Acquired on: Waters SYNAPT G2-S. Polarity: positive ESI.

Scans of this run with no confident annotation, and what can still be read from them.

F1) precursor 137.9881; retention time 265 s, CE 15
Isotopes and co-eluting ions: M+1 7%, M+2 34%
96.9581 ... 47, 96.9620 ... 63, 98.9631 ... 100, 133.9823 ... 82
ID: Reads as inorganic or metal-containing ion. This scan alone may not settle the call. Estimated probability 0.78.

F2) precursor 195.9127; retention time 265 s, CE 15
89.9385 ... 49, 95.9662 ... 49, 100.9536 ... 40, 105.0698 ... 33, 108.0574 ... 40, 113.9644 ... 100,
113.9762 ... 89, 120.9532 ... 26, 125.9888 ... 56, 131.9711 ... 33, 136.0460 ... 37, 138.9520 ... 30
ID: Reads as inorganic or metal-containing ion. This scan alone may not settle the call. Estimated probability 0.75.

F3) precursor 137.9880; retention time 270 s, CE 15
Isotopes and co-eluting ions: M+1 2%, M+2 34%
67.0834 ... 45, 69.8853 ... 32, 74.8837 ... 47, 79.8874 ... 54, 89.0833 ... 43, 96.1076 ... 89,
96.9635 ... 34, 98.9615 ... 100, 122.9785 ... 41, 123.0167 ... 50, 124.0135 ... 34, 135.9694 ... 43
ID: Reads as inorganic or metal-containing ion. This scan alone may not settle the call. Estimated probability 0.75.

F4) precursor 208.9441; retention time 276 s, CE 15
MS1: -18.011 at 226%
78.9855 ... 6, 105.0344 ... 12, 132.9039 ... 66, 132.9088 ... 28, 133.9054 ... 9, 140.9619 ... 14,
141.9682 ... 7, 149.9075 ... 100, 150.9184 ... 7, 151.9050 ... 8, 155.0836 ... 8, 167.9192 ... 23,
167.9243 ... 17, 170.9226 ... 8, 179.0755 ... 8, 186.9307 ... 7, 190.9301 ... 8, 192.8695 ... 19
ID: Reads as inorganic or metal-containing ion. Estimated probability 0.80.

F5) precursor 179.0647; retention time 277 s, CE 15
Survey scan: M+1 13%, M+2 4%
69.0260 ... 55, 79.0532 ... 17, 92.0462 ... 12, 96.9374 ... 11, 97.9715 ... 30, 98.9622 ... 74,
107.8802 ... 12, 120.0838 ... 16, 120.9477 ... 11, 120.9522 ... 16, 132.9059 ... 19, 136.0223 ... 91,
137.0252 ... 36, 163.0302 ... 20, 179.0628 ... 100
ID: Composition C9H11N2S+; not identified further. This scan alone may not settle the call. Much of the strong signal is not assigned to this ion.

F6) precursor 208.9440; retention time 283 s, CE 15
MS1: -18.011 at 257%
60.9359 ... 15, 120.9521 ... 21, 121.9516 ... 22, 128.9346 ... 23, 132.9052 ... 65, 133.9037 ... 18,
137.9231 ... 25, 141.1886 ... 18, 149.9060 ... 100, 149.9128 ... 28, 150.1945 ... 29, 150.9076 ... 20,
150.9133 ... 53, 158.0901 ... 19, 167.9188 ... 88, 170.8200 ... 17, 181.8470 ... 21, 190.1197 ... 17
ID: Reads as inorganic or metal-containing ion. This scan alone may not settle the call. Estimated probability 0.78.

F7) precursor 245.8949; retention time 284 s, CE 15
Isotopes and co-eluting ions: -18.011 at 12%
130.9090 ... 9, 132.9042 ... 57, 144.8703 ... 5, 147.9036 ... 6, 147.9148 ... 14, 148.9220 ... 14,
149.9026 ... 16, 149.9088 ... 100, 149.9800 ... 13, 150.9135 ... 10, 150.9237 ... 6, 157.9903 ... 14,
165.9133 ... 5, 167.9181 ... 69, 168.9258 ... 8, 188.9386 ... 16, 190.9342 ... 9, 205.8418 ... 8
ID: Reads as inorganic or metal-containing ion. This scan alone may not settle the call. Estimated probability 0.78.

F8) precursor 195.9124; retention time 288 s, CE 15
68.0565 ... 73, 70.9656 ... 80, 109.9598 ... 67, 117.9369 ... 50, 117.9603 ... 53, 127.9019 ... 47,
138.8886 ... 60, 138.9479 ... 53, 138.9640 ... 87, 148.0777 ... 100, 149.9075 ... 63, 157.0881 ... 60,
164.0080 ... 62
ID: Reads as inorganic or metal-containing ion. This scan alone may not settle the call. Estimated probability 0.77.

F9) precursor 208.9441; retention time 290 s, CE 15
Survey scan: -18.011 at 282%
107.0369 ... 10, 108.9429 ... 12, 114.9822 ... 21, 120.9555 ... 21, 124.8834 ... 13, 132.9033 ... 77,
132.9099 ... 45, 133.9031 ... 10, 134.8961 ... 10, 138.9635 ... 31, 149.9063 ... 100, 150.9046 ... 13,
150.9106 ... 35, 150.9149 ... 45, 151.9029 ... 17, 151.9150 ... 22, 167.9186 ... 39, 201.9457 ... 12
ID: Reads as inorganic or metal-containing ion. This scan alone may not settle the call. Estimated probability 0.78.

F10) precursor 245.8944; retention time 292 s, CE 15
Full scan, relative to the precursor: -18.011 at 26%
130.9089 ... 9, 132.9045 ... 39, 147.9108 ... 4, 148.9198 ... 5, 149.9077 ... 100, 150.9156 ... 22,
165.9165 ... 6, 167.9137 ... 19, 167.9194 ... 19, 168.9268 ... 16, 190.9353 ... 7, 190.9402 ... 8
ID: Reads as inorganic or metal-containing ion. Estimated probability 0.80.

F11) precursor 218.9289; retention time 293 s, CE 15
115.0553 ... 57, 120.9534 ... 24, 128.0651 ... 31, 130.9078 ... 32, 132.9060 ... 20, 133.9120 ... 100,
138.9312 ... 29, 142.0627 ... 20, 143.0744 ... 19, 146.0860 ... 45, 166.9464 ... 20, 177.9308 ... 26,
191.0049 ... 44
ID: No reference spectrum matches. Formula: undetermined. Losses from the precursor: H3PO4 to 120.9534.

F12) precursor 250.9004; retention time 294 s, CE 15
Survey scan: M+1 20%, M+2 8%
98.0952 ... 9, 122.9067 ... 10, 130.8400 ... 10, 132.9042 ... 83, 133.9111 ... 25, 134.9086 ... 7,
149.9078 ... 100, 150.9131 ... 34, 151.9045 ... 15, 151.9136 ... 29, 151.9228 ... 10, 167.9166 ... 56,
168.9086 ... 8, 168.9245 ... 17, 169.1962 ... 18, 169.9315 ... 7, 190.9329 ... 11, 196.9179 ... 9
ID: Reads as inorganic or metal-containing ion. Estimated probability 0.80.

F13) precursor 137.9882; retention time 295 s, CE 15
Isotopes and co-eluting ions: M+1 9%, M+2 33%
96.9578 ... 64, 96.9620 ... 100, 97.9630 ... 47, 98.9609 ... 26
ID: Reads as inorganic or metal-containing ion. This scan alone may not settle the call. Estimated probability 0.78.

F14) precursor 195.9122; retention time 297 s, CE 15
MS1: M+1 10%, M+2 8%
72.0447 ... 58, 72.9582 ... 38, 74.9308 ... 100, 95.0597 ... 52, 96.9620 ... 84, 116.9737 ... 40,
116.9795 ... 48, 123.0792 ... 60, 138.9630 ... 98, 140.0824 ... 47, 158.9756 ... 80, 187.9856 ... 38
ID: Reads as inorganic or metal-containing ion. This scan alone may not settle the call. Estimated probability 0.78.

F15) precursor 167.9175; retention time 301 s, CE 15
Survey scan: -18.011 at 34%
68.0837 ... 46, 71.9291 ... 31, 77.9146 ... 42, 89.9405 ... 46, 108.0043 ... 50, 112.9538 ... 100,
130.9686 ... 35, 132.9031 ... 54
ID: Reads as inorganic or metal-containing ion. Estimated probability 0.80.

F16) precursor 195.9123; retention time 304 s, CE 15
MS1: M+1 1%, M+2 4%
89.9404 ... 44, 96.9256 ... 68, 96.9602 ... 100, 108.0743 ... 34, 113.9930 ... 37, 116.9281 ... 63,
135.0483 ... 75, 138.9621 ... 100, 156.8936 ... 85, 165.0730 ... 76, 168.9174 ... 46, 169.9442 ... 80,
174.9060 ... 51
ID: Reads as inorganic or metal-containing ion. This scan alone may not settle the call. Estimated probability 0.74.

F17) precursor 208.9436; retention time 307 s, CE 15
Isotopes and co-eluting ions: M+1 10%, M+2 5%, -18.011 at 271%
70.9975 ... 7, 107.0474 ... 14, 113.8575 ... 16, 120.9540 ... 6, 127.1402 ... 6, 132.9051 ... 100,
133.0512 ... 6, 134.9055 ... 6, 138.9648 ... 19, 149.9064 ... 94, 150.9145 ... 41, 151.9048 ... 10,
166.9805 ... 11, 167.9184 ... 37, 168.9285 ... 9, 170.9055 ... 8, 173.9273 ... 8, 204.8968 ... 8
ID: Reads as inorganic or metal-containing ion. Estimated probability 0.80.

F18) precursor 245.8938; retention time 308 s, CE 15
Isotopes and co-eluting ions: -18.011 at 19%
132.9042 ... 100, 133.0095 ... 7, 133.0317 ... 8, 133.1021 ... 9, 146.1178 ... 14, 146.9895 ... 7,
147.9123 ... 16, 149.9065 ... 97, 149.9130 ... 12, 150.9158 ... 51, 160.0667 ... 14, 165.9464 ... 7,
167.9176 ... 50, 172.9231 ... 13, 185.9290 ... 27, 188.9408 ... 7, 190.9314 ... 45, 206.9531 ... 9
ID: Reads as inorganic or metal-containing ion. Estimated probability 0.80.

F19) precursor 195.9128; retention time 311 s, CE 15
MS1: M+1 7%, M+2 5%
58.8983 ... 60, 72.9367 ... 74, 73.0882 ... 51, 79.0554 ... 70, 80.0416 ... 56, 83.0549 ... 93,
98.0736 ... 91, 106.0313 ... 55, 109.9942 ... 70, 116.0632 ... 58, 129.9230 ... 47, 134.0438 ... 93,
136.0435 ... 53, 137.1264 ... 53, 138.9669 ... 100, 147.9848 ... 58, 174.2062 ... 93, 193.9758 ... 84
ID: Reads as inorganic or metal-containing ion. This scan alone may not settle the call. Estimated probability 0.78.

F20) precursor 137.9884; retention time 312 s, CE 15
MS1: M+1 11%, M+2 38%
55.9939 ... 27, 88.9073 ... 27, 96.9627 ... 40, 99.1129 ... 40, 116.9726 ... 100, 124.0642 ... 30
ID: Reads as inorganic or metal-containing ion. This scan alone may not settle the call. Estimated probability 0.78.

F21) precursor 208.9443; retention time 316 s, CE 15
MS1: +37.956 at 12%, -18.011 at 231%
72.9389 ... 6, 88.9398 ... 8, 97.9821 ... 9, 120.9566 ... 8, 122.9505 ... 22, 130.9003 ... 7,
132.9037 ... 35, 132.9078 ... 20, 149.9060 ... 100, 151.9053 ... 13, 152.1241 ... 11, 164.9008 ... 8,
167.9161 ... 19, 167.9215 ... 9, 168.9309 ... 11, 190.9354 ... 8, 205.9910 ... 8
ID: Reads as inorganic or metal-containing ion. This scan alone may not settle the call. Estimated probability 0.78.

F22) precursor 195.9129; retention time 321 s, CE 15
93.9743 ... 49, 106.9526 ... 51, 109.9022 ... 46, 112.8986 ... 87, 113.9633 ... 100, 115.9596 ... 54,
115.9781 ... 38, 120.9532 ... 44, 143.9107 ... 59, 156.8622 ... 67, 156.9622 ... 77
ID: Reads as inorganic or metal-containing ion. This scan alone may not settle the call. Estimated probability 0.78.

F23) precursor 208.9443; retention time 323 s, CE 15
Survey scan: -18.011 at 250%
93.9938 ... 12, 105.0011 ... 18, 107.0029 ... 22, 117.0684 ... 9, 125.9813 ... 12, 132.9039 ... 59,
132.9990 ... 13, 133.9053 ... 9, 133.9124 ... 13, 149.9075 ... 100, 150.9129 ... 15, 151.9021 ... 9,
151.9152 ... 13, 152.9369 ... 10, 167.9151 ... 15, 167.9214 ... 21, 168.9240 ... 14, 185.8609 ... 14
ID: Reads as inorganic or metal-containing ion. This scan alone may not settle the call. Estimated probability 0.78.

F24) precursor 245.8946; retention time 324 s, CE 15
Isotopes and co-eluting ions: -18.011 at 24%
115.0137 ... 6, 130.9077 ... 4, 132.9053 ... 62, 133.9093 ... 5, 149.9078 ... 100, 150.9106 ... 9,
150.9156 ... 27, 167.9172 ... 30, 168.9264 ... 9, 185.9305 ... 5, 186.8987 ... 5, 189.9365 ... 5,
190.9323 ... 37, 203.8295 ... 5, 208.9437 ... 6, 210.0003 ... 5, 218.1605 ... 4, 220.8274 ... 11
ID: Reads as inorganic or metal-containing ion. Estimated probability 0.80.

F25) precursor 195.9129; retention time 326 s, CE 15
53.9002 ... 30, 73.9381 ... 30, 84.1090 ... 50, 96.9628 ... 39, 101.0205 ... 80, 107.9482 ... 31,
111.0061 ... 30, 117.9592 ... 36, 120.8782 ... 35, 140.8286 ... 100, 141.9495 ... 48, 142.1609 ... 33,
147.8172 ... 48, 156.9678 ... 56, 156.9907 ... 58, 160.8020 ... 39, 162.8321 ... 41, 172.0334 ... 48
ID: Reads as inorganic or metal-containing ion. This scan alone may not settle the call. Estimated probability 0.75.
